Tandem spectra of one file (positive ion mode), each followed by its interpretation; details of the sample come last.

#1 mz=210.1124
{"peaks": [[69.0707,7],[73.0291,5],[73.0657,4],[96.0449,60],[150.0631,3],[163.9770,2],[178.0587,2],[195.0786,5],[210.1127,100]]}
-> Ion formula probably C11H16NO3+. (p = 0.58). Energy setting: 27.5.
Annotated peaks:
- 69.0707: C5H9+
- 73.0291: C3H5O2+
- 73.0657: C4H9O+
- 96.0449: C5H6NO+
- 210.1127: precursor
Structure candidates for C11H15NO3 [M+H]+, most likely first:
- 6-(4-oxo-1-pyridinyl)hexanoic acid, O=C(O)CCCCCn1ccc(=O)cc1: 0.11
- 6-pyridin-3-yloxyhexanoic acid, O=C(O)CCCCCOc1cccnc1: 0.05
- none of these: 0.84

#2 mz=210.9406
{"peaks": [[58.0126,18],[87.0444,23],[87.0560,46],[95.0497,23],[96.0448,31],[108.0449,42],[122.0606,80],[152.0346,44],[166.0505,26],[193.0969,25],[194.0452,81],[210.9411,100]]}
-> No annotation. Energy setting: 27.5.

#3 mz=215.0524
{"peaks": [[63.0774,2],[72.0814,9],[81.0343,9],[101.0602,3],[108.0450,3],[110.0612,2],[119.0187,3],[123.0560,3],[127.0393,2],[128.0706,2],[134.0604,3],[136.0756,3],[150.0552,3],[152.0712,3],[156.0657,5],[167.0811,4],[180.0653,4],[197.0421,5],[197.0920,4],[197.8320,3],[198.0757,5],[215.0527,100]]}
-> Precursor loses H2O to 197.0421. Fragments with one fitting formula: 101.0602 C5H9O2+. Energy setting: 27.5.

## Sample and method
Study organism: Coptis chinensis
Acquired on: Q Exactive
Study: Reference metabolome of Coptis chinensis, several tissues, redundant spectra removed
